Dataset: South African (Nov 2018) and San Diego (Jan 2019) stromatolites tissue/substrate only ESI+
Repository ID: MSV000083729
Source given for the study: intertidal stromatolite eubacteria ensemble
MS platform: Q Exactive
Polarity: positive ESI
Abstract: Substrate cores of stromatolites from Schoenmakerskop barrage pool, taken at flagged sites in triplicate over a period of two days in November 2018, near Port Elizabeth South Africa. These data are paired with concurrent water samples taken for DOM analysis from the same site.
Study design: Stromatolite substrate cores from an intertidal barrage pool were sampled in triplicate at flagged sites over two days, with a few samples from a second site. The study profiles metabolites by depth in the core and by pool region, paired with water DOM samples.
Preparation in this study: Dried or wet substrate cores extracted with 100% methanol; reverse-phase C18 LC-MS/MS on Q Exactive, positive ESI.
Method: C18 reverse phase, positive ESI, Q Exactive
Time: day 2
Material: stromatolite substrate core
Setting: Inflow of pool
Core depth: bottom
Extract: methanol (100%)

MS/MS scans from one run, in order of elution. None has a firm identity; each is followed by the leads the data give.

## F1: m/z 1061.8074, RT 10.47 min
large [>30%] at m/z 105.0005 [C3H5O2S+].
medium [5-30%] at m/z 345.2097 [C18H33O4S+],531.4075,97.1012 [C7H13+],85.1013 [C6H13+],111.1169 [C8H15+],123.0109 [C3H7O3S+],273.1878 [C15H29O2S+],291.1989 [C15H31O3S+],83.0856 [C6H11+].
small [<5%] at m/z 77.0057 [C2H5OS+].
Result: Ion formula probably C60H117O10S2+.
Ranked candidates for C30H58O5S [2M+H]+: Didodecyl 3,3'-sulphinylbispropionate, CCCCCCCCCCCCOC(=O)CC[S+]([O-])CCC(=O)OCCCCCCCCCCCC, p=0.30; not listed, p=0.70

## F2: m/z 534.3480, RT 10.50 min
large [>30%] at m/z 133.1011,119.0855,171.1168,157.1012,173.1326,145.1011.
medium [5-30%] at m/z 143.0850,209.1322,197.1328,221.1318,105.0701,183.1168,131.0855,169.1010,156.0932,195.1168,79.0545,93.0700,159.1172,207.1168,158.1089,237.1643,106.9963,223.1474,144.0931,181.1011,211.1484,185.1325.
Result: Low-mass fragments fit 173.1326 C13H17+, 171.1168 C13H15+, 169.1010 C13H13+, 159.1172 C12H15+, 157.1012 C12H13+, 145.1011 C11H13+, 143.0850 C11H11+, 133.1011 C10H13+, 131.0855 C10H11+, 119.0855 C9H11+, 105.0701 C8H9+, 93.0700 C7H9+, 79.0545 C6H7+. Formula: undetermined. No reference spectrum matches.

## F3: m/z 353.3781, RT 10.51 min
large [>30%] at m/z 97.1012 [C7H13+],83.0857 [C6H11+],111.1168 [C8H15+].
medium [5-30%] at m/z 85.1012 [C6H13+],125.1325 [C9H17+].
small [<5%] at m/z 139.1472,341.7311.
Result: Likely formula C24H48O ([M+H]+, ion C24H49O+). Likely class: Fatty Acyls.

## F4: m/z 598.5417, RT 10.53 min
large [>30%] at m/z 296.2580 [C18H34NO2+],580.5301 [C36H70NO4+ loss of H2O],562.5194 [C36H68NO3+ loss of 2 H2O],278.2474 [C18H32NO+].
medium [5-30%] at m/z 314.2689 [C18H36NO3+],110.0602 [C6H8NO+],84.0447 [C4H6NO+],563.4639,98.0602 [C5H8NO+],102.0550 [C4H8NO2+],112.0757 [C6H10NO+],114.0549 [C5H8NO2+],313.2743 [C19H37O3+],132.0654 [C5H10NO3+],81.0701 [C6H9+],284.2953 [C18H38NO+].
small [<5%] at m/z 97.1011 [C7H13+],598.5413 [C36H72NO5+ precursor],141.1275 [C9H17O+],95.0855 [C7H11+],155.1064,109.1012,121.1015,83.0856,93.0698,123.1167,139.0745,332.2809.
Result: Tentatively the lipid Cer 36:1;O4 (C36H71NO5, [M+H]+).

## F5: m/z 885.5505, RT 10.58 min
large [>30%] at m/z 547.2333 [C33H31N4O4+],607.2557 [C35H35N4O6+].
medium [5-30%] at m/z 606.2471 [C35H34N4O6+•],579.2623 [C34H35N4O5+],591.2600 [C35H35N4O5+],519.2387 [C32H31N4O3+],885.5517 [C55H73N4O6+ precursor],531.2339,475.2112,619.1871.
small [<5%] at m/z 124.1350,639.8770,510.1090,97.0462,100.8695,91.9368,91.8699,76.0637.
Result: [M+H]+ of C55H72N4O6; a weak lead is Pheophytin-b, C=Cc1c(C)c2cc3nc(c4c5[nH]c(cc6nc(cc1[nH]2)C(C=O)=C6CC)c(C)c5C(=O)C4C(=O)OC)C(CCC(=O)OCC=C(C)CCCC(C)CCCC(C)CCCC(C)C)C3C or something close to it. Likely class: Tetrapyrroles and derivatives.
Ranked candidates for C55H72N4O6 [M+H]+: Pheophytin-b, C=Cc1c(C)c2cc3nc(c4c5[nH]c(cc6nc(cc1[nH]2)C(C=O)=C6CC)c(C)c5C(=O)C4C(=O)OC)C(CCC(=O)OCC=C(C)CCCC(C)CCCC(C)CCCC(C)C)C3C, p=0.64; not listed, p=0.36

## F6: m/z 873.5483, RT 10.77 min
large [>30%] at m/z 595.2543 [C34H35N4O6+],535.2329 [C32H31N4O4+].
medium [5-30%] at m/z 594.2442,461.1920 [C35H25O+].
small [<5%] at m/z 507.2405,567.2570,302.8288,246.1656.
Result: Likely formula C54H72N4O6 ([M+H]+, ion C54H73N4O6+).
Ranked candidates for C54H72N4O6 [M+H]+: CCC1=C(C)c2cc3[nH]c(cc4nc(c5c6[nH]c(cc1n2)c(C)c6C(=O)C5C(=O)OC)C(CCC(=O)OCC=C(C)CCCC(C)CCCC(C)CCCC(C)C)C4C)c(C)c3C=O, p=0.30; C=CC1=C(C)C2=NC1=CC1=NC(=CC3=C(C)C4=C(O)C(O)(C(=O)OC)C(=C5NC(=C2)CC5CCC(=O)OCC=C(C)CCCC(C)CCCC(C)CCCC(C)C)C4=N3)C(CC)=C1C, p=0.05; not listed, p=0.65

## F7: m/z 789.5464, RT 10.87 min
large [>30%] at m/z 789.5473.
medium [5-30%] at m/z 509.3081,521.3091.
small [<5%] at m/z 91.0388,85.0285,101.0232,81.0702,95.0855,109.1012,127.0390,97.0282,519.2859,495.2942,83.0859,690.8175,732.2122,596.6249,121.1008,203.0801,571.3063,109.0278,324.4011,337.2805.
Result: Low-mass fragments fit 127.0390 C6H7O3+, 121.1008 C9H13+, 109.1012 C8H13+, 101.0232 C4H5O3+, 95.0855 C7H11+, 91.0388 C3H7O3+, 85.0285 C4H5O2+, 83.0859 C6H11+, 81.0702 C6H9+. Formula: undetermined. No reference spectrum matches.

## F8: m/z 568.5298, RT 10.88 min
large [>30%] at m/z 550.5190 [C35H68NO3+ loss of H2O],324.3259 [C21H42NO+],306.3155 [C21H40N+].
medium [5-30%] at m/z 244.2272 [C14H30NO2+],95.0854 [C7H11+],81.0701 [C6H9+],532.5076 [C35H66NO2+ loss of 2 H2O],109.1011 [C8H13+],97.1011 [C7H13+],121.1011 [C9H13+],135.1166 [C10H15+],83.0858 [C6H11+].
small [<5%] at m/z 93.0699 [C7H9+],264.2668,147.1175,79.0546,294.3161,119.0857,107.0854,105.0701,568.5273 [C35H70NO4+ precursor],97.0654,344.3831.
Result: Tentatively the lipid Cer 35:1;O3 (C35H69NO4, [M+H]+).

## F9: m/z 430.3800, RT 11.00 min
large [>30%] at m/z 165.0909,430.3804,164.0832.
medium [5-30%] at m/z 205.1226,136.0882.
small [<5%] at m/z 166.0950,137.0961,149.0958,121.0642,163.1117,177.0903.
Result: Formula: undetermined. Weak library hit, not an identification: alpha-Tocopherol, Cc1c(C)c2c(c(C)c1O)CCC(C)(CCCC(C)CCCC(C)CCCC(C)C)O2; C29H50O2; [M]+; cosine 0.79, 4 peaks.

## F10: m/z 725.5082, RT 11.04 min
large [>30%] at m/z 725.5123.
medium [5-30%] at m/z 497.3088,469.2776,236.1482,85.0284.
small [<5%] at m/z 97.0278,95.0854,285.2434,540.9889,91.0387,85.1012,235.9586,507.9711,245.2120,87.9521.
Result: Low-mass fragments fit 95.0854 C7H11+, 91.0387 C3H7O3+, 85.1012 C6H13+, 85.0284 C4H5O2+. Candidate ion formulas, none certain: C36H74N2O10P+, score 0.37. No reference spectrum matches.

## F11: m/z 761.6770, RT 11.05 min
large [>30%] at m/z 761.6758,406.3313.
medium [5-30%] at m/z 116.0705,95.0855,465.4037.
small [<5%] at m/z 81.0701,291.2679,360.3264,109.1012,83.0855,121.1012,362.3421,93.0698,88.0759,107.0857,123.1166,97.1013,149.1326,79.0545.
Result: Low-mass fragments fit 116.0705 C5H10NO2+, 109.1012 C8H13+, 95.0855 C7H11+, 81.0701 C6H9+. Formula: undetermined. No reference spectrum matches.

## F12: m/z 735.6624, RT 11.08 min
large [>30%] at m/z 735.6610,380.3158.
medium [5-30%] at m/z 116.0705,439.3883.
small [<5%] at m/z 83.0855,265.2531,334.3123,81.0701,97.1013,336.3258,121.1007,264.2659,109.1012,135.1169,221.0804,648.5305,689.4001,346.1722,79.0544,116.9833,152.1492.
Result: Low-mass fragments fit 116.0705 C5H10NO2+, 83.0855 C6H11+, 81.0701 C6H9+. Candidate ion formulas, none certain: C45H87N2O5+, score 0.24. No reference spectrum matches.

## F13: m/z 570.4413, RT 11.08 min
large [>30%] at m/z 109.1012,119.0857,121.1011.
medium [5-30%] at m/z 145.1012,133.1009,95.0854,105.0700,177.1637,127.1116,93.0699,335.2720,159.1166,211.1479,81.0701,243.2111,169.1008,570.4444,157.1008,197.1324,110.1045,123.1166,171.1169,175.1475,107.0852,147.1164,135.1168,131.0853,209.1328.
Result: Low-mass fragments fit 171.1169 C13H15+, 169.1008 C13H13+, 159.1166 C12H15+, 157.1008 C12H13+, 147.1164 C11H15+, 145.1012 C11H13+, 135.1168 C10H15+, 133.1009 C10H13+, 131.0853 C10H11+, 127.1116 C8H15O+, 123.1166 C9H15+, 121.1011 C9H13+, 119.0857 C9H11+, 109.1012 C8H13+, 107.0852 C8H11+, 105.0700 C8H9+, 95.0854 C7H11+, 93.0699 C7H9+, 81.0701 C6H9+. Candidate ion formulas, none certain: C38H56N3O+, score 0.21. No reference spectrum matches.

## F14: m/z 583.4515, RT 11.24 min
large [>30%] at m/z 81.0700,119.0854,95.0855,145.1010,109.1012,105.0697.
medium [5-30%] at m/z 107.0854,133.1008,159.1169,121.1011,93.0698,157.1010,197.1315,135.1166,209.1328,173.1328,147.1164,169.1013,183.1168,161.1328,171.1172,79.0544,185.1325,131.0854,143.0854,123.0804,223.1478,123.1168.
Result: Candidate ion formulas, none certain: C41H59O2+, score 0.90. Assuming C41H59O2+: main product ions: 223.1478 C17H19+, 209.1328 C16H17+, 197.1315 C15H17+, 185.1325 C14H17+, 183.1168 C14H15+, 173.1328 C13H17+, 171.1172 C13H15+, 169.1013 C13H13+, 161.1328 C12H17+, 159.1169 C12H15+, 157.1010 C12H13+, 147.1164 C11H15+, 145.1010 C11H13+, 143.0854 C11H11+, 135.1166 C10H15+, 133.1008 C10H13+, 131.0854 C10H11+, 123.1168 C9H15+, 123.0804 C8H11O+, 121.1011 C9H13+, 119.0854 C9H11+, 109.1012 C8H13+, 107.0854 C8H11+, 105.0697 C8H9+, 95.0855 C7H11+, 93.0698 C7H9+, 81.0700 C6H9+, 79.0544 C6H7+. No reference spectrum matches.

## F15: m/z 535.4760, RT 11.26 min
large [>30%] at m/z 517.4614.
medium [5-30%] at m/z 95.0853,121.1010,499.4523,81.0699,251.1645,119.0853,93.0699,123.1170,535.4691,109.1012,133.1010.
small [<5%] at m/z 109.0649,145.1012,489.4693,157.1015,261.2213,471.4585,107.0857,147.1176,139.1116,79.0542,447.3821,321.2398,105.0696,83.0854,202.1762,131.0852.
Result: Low-mass fragments fit 133.1010 C10H13+, 123.1170 C9H15+, 121.1010 C9H13+, 119.0853 C9H11+, 109.1012 C8H13+, 95.0853 C7H11+, 93.0699 C7H9+, 81.0699 C6H9+. Formula: undetermined. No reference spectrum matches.

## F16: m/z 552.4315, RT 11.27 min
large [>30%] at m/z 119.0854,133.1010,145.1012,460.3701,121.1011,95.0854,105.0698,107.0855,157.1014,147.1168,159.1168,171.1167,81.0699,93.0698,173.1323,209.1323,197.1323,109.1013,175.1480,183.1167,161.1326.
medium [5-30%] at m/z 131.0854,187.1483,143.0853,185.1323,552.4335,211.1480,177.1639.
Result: Low-mass fragments fit 173.1323 C13H17+, 171.1167 C13H15+, 161.1326 C12H17+, 159.1168 C12H15+, 157.1014 C12H13+, 147.1168 C11H15+, 145.1012 C11H13+, 143.0853 C11H11+, 133.1010 C10H13+, 131.0854 C10H11+, 121.1011 C9H13+, 119.0854 C9H11+, 109.1013 C8H13+, 107.0855 C8H11+, 105.0698 C8H9+, 95.0854 C7H11+, 93.0698 C7H9+, 81.0699 C6H9+. Candidate ion formulas, none certain: C38H54N3+, score 0.10. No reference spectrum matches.

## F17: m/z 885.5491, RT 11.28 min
large [>30%] at m/z 547.2339 [C33H31N4O4+],607.2552 [C35H35N4O6+].
medium [5-30%] at m/z 606.2436,473.1976,885.5390,547.1534,519.2391 [C32H31N4O3+],475.2142,474.1998,423.8327.
small [<5%] at m/z 883.8394,163.9179,697.5540,360.6814,193.0090,268.9567,357.7179,354.7842,120.9904.
Result: [M+H]+ of C55H72N4O6; a weak lead is Pheophytin-b, C=Cc1c(C)c2cc3nc(c4c5[nH]c(cc6nc(cc1[nH]2)C(C=O)=C6CC)c(C)c5C(=O)C4C(=O)OC)C(CCC(=O)OCC=C(C)CCCC(C)CCCC(C)CCCC(C)C)C3C or something close to it.
Ranked candidates for C55H72N4O6 [M+H]+: Pheophytin-b, C=Cc1c(C)c2cc3nc(c4c5[nH]c(cc6nc(cc1[nH]2)C(C=O)=C6CC)c(C)c5C(=O)C4C(=O)OC)C(CCC(=O)OCC=C(C)CCCC(C)CCCC(C)CCCC(C)C)C3C, p=0.63; not listed, p=0.37

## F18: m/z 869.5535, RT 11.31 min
large [>30%] at m/z 533.2549 [C33H33N4O3+],593.2751 [C35H37N4O5+],869.5517 [C55H73N4O5+ precursor].
medium [5-30%] at m/z 592.2675 [C35H36N4O5+•],460.2255,459.2199,188.8936,461.2328,712.0948,226.8624,325.9850.
Result: Ion formula probably C55H73N4O5+.
Ranked candidates for C55H72N4O5 [M+H]+: C=Cc1c(C)c2cc3nc(c4c5[nH]c(cc6nc(cc1[nH]2)C(C)=C6CC)c(C)c5C(=O)C4C(=O)OC)C(CCC(=O)OCC=C(C)CCC=C(C)CCCC(C)CCCC(C)C)C3C (in silico), p=0.13; not listed, p=0.87

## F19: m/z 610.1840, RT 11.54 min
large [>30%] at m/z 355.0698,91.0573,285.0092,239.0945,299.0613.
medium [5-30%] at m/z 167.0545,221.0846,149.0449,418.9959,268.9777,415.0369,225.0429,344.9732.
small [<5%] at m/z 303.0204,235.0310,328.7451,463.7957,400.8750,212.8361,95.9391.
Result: Likely siloxane background ion.
